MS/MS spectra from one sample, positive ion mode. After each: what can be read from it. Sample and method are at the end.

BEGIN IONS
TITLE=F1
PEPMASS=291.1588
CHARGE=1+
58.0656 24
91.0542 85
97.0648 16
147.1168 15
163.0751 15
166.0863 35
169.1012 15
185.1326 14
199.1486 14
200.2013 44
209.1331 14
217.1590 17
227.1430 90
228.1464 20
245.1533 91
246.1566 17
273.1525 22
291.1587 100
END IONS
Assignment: C17H23O4+; most likely C17H22O4 as [M+H]+. No structure assigned. It comes off at 206 s.

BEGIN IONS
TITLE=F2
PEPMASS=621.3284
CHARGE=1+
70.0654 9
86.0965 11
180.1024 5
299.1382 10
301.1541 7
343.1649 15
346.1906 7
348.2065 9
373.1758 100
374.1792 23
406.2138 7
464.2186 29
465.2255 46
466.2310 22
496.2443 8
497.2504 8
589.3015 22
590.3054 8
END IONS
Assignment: Best ion formula, uncertain: C34H45N4O7+. It comes off at 201 s.

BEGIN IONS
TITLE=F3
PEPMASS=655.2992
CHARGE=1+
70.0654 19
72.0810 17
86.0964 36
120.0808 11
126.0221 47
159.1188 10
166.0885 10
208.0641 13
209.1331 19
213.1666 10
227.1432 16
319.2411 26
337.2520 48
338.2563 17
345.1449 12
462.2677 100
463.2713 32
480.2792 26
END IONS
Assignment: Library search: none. No confident formula. Small ions: 120.0808 C8H10N+, 86.0964 C5H12N+, 72.0810 C4H10N+, 70.0654 C4H8N+. It comes off at 205 s.

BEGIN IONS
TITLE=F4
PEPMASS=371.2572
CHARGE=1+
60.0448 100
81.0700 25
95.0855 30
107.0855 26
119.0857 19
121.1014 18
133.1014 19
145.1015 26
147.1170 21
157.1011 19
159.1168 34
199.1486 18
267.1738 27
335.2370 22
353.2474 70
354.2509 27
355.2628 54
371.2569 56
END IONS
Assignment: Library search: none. No confident formula. Losses from the precursor: H2O to 353.2474, 2 H2O to 335.2370. Small ions: 159.1168 C12H15+, 145.1015 C11H13+, 107.0855 C8H11+, 95.0855 C7H11+, 60.0448 C2H6NO+. It comes off at 201 s.

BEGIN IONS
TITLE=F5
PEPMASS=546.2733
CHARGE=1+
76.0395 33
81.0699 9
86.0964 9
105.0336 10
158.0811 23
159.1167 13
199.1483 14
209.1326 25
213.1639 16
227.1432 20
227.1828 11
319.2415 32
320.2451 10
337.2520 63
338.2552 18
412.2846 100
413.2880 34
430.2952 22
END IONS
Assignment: [M+H]+ of C26H43NO9S; a weak lead is CC(CCC(=O)NCC(=O)O)C1CCC2C3C(O)CC4CC(OS(=O)(=O)O)CCC4(C)C3CC(O)C12C or something close to it. Likely class: Steroids and steroid derivatives. It comes off at 210 s.
Possible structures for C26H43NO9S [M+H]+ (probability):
0.20 CC(CCC(=O)NCC(=O)O)C1CCC2C3C(O)CC4CC(OS(=O)(=O)O)CCC4(C)C3CC(O)C12C
0.06 CC(CCC(=O)NCC(=O)O)C1CCC2C3C(OS(=O)(=O)O)CC4CC(O)CCC4(C)C3CC(O)C12C
0.74 something else

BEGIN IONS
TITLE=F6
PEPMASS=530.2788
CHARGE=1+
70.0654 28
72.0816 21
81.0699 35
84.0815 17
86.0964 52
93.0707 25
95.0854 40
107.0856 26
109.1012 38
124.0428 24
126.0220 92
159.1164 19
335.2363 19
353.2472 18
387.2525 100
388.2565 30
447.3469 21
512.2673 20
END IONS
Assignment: Best ion formula, uncertain: C26H44NO8S+. A better scan would help confirm this. It comes off at 207 s.

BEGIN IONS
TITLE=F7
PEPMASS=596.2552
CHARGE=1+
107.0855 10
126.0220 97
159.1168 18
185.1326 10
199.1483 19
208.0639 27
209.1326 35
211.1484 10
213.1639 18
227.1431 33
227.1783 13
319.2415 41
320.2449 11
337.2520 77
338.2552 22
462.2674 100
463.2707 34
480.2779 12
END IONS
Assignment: [M+H]+ of C26H45NO10S2; a weak lead is 3-Sulfocholyltaurine, CC(CCC(=O)NCCS(=O)(=O)O)C1CCC2C3C(O)CC4CC(OS(=O)(=O)O)CCC4(C)C3CC(O)C12C or something close to it. Likely class: Steroids and steroid derivatives. It comes off at 203 s.
Possible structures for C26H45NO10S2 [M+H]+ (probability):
0.40 3-Sulfocholyltaurine, CC(CCC(=O)NCCS(=O)(=O)O)C1CCC2C3C(O)CC4CC(OS(=O)(=O)O)CCC4(C)C3CC(O)C12C
0.13 CC(CCC(=O)NCCS(=O)(=O)O)C1CCC2C3C(OS(=O)(=O)O)CC4CC(O)CCC4(C)C3CC(O)C12C
0.06 CC(CCC(=O)NCCS(=O)(=O)O)C1CCC2C3C(OS(=O)(=O)O)C(O)C4CC(O)CCC4(C)C3CCC12C
0.41 something else

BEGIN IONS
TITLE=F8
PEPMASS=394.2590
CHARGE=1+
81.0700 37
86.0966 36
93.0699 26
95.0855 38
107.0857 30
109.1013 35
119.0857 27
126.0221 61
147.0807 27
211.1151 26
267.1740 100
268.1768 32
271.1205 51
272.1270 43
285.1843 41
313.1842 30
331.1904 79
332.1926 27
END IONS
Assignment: Best ion formula, uncertain: C22H36NO5+. It comes off at 200 s.

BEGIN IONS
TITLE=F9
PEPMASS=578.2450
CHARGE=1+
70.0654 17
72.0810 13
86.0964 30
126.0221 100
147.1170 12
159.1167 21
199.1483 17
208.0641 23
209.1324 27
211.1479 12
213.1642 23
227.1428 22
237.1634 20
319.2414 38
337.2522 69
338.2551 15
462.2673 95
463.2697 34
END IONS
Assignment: [M+H-H2O]+ of C26H45NO10S2; a weak lead is 3-Sulfocholyltaurine, CC(CCC(=O)NCCS(=O)(=O)O)C1CCC2C3C(O)CC4CC(OS(=O)(=O)O)CCC4(C)C3CC(O)C12C or something close to it. Likely class: Steroids and steroid derivatives. It comes off at 200 s.
Possible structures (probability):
0.20 3-Sulfocholyltaurine, CC(CCC(=O)NCCS(=O)(=O)O)C1CCC2C3C(O)CC4CC(OS(=O)(=O)O)CCC4(C)C3CC(O)C12C as [M+H-H2O]+
0.07 CC(CCC(=O)NCCS(=O)(=O)O)C1CCC2C3C(OS(=O)(=O)O)CC4CC(O)CCC4(C)C3CC(O)C12C as [M+H-H2O]+
0.06 CC(CCC(=O)NCCS(=O)(=O)O)C1CCC2C3C(O)C=C4CC(OS(=O)(=O)O)CCC4(C)C3CCC12C as [M+H]+
0.67 something else

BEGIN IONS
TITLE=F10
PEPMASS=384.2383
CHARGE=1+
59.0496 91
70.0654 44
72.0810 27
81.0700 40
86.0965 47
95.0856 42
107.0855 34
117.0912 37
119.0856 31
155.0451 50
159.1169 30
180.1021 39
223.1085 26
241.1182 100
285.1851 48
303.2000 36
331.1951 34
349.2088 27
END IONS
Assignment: Best ion formula, uncertain: C20H34NO6+. It comes off at 200 s.

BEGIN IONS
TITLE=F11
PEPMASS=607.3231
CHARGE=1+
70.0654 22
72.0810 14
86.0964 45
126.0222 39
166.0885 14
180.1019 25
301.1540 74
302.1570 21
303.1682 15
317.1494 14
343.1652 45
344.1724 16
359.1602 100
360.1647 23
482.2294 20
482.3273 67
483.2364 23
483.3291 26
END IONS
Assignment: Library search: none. Ranked ion formulas (unconfirmed): C31H47N2O10+ 0.55. If right, neutral C31H46N2O10, [M+H]+. Small ions: 86.0964 C5H12N+, 72.0810 C4H10N+, 70.0654 C4H8N+. It comes off at 199 s.

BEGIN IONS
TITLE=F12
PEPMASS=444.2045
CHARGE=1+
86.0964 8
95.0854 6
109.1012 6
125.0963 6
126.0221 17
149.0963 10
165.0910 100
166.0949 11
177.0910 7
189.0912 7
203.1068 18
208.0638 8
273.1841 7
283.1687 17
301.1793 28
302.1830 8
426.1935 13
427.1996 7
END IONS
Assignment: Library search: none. Ranked ion formulas (unconfirmed): C21H34NO7S+ 0.52; C23H31N3O4P+ 0.11. Losses from the precursor: H2O to 426.1935. Small ions: 109.1012 C8H13+, 95.0854 C7H11+, 86.0964 C5H12N+. It comes off at 201 s.

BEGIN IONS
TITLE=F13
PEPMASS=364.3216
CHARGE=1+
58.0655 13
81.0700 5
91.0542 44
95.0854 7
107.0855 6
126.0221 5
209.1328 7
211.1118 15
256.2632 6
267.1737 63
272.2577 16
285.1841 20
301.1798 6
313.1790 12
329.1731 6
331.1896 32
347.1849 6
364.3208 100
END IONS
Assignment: Ion formula C23H42NO2+; adduct and structure open. It comes off at 206 s.

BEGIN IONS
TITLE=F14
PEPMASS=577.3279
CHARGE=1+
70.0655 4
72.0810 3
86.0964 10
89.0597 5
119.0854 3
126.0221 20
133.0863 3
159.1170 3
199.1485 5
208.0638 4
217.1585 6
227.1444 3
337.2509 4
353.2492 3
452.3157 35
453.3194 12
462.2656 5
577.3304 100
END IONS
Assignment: Best ion formula, uncertain: C31H49N2O6S+. Likely class: Steroids and steroid derivatives. It comes off at 209 s.

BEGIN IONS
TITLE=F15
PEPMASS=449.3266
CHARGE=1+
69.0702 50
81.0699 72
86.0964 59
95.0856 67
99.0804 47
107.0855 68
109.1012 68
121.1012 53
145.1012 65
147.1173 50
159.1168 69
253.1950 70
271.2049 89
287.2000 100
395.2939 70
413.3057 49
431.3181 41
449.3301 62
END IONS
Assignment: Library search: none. Ranked ion formulas (unconfirmed): C28H41N4O+ 0.08. Losses from the precursor: H2O to 431.3181, 2 H2O to 413.3057, 3 H2O to 395.2939. Small ions: 159.1168 C12H15+, 109.1012 C8H13+, 107.0855 C8H11+, 95.0856 C7H11+, 81.0699 C6H9+. It comes off at 206 s.

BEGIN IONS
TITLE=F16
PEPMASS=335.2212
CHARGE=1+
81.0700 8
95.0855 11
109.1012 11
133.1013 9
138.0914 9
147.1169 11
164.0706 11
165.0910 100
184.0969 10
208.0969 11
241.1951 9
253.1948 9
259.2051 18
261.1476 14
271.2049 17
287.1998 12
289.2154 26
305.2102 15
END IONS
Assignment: C20H31O4+; most likely C20H30O4 as [M+H]+. No structure assigned. It comes off at 208 s.

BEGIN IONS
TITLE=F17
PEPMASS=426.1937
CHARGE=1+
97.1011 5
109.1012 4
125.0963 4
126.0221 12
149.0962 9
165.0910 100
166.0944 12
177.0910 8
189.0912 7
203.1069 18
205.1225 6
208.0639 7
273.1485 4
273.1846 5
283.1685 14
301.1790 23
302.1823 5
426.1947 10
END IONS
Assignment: C21H32NO6S+; most likely C21H31NO6S as [M+H]+. No structure assigned. It comes off at 200 s.

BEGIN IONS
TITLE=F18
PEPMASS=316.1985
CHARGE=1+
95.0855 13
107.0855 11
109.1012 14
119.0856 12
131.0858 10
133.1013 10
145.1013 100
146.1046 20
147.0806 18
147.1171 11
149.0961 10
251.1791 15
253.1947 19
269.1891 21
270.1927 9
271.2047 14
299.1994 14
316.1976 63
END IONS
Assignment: Best ion formula, uncertain: C20H27O3+. What was isolated is the M+1 isotope of that ion. It comes off at 209 s.

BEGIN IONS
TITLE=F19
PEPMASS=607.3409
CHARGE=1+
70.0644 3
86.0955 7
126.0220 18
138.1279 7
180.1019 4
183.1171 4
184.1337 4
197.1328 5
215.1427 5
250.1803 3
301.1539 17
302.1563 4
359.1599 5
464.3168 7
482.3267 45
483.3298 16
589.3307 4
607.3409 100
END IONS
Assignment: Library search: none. Ranked ion formulas (unconfirmed): C32H51N2O7S+ 0.21. Small ions: 138.1279 C9H16N+, 86.0955 C5H12N+, 70.0644 C4H8N+. It comes off at 202 s.

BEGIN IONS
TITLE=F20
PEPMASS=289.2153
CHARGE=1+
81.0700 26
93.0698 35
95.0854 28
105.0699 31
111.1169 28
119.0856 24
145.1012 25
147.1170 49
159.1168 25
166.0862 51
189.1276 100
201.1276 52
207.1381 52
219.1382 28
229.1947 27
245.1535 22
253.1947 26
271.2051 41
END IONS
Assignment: Best ion formula, uncertain: C19H29O2+. A better scan would help confirm this. It comes off at 203 s.

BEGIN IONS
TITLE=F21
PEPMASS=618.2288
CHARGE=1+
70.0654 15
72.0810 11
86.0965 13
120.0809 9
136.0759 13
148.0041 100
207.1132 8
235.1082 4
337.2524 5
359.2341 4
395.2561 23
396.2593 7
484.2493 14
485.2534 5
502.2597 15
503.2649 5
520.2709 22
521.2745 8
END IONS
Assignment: Best ion formula, uncertain: C26H43NNaO10S2+. What was isolated is the M+2 isotope of that ion. It comes off at 204 s.

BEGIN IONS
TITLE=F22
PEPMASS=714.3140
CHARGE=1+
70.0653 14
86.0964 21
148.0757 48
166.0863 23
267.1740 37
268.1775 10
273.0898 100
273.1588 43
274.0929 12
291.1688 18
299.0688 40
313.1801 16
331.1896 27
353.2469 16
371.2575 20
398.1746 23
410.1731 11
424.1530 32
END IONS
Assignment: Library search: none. No confident formula. Small ions: 86.0964 C5H12N+, 70.0653 C4H8N+. It comes off at 206 s.

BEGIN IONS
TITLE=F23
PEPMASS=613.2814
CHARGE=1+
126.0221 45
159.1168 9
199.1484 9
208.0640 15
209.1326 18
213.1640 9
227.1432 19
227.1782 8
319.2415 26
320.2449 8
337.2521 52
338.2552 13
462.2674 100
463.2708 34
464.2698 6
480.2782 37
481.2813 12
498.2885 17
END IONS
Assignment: [M+NH4]+ of C26H45NO10S2; a weak lead is 3-Sulfocholyltaurine, CC(CCC(=O)NCCS(=O)(=O)O)C1CCC2C3C(O)CC4CC(OS(=O)(=O)O)CCC4(C)C3CC(O)C12C or something close to it. Likely class: Steroids and steroid derivatives. It comes off at 203 s.
Possible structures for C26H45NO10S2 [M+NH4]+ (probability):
0.28 3-Sulfocholyltaurine, CC(CCC(=O)NCCS(=O)(=O)O)C1CCC2C3C(O)CC4CC(OS(=O)(=O)O)CCC4(C)C3CC(O)C12C
0.14 CC(CCC(=O)NCCS(=O)(=O)O)C1CCC2C3C(OS(=O)(=O)O)CC4CC(O)CCC4(C)C3CC(O)C12C
0.03 CC(CCC(=O)NCCS(=O)(=O)O)C1CCC2C3C(O)CC4CC(O)CCC4(C)C3CC(OS(=O)(=O)O)C12C (in silico)
0.55 something else

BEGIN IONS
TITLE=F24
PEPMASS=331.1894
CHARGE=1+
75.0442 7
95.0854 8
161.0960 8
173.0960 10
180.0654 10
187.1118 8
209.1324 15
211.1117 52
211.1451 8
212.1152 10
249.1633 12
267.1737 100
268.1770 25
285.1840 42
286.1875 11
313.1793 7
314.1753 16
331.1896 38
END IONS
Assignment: [M+H]+ of C20H26O4; a weak lead is 15-Hydroxy-7-oxodehydroabietic acid, CC(C)(O)c1ccc2c(c1)C(=O)CC1C(C)(C(=O)O)CCCC21C or something close to it. Likely class: Prenol lipids. It comes off at 208 s.
Possible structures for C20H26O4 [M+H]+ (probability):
0.12 15-Hydroxy-7-oxodehydroabietic acid, CC(C)(O)c1ccc2c(c1)C(=O)CC1C(C)(C(=O)O)CCCC21C
0.12 C=C(CO)c1ccc2c(c1)C(O)CC1C(C)(C(=O)O)CCCC21C
0.76 something else

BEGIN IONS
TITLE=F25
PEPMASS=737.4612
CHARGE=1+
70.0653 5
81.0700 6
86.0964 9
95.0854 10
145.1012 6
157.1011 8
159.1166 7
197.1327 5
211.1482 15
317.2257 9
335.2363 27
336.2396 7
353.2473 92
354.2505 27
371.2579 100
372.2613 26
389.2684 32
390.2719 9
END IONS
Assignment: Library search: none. No confident formula. Small ions: 159.1166 C12H15+, 157.1011 C12H13+, 145.1012 C11H13+, 95.0854 C7H11+, 86.0964 C5H12N+. It comes off at 208 s.

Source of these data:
Organism: Mus musculus
Instrument: Q-Exactive
Preparation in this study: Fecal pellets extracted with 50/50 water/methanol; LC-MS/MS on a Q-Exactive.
Latitude and longitude as deposited: 32.84 N, 117.26 W
Dose: 8 weeks
Medium: high-fat diet
Material: feces
Extract: 50/50 water/methanol
Genotype: LDLR knockout
Treatment: intermittent hypoxia (IHH)
Time: collection 13
Cage: 1
Setting: In chamber
Project: Mouse Fecal Metabolites
Accession: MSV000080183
